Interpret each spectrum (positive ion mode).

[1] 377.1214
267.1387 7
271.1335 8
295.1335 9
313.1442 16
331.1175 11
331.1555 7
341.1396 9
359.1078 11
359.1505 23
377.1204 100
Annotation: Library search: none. No confident formula. It comes off at 284 s.

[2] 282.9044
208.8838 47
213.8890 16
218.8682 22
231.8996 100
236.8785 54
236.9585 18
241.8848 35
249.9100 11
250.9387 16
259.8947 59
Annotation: Likely inorganic or metal-containing ion. It comes off at 792 s.

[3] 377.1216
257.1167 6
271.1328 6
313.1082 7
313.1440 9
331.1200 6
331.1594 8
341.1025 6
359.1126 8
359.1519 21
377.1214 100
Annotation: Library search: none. No confident formula. It comes off at 251 s.

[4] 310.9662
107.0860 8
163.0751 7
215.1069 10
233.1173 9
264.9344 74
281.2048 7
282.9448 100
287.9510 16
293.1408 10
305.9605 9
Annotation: Likely inorganic or metal-containing ion. It comes off at 450 s.

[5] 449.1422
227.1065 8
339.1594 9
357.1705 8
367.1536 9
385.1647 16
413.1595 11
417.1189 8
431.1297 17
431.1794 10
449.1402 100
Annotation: Ion formula probably C20H26NaO10+. Another ion of the same compound would help confirm this. It comes off at 300 s.

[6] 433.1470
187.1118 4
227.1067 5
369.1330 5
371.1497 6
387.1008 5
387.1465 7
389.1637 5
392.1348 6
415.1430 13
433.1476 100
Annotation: Ion formula probably C20H26NaO9+. Another ion of the same compound would help confirm this. It comes off at 257 s.

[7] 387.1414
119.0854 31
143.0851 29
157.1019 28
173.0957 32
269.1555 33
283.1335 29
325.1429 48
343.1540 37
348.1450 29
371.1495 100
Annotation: C19H24NaO7+; most likely C19H24O7 as [M+Na]+. No structure assigned. It comes off at 311 s.

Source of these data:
Source given for the study: environmental samples
Acquired on: Q Exactive
Study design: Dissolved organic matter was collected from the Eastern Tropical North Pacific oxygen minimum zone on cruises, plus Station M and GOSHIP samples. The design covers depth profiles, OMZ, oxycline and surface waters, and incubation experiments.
Extract: solid phase extraction (PPL), methanol
Method: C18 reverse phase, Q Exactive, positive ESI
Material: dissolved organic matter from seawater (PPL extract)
Data set: Lab ETNP 2017 and 2018
Tags: DOM, marine metabolomes
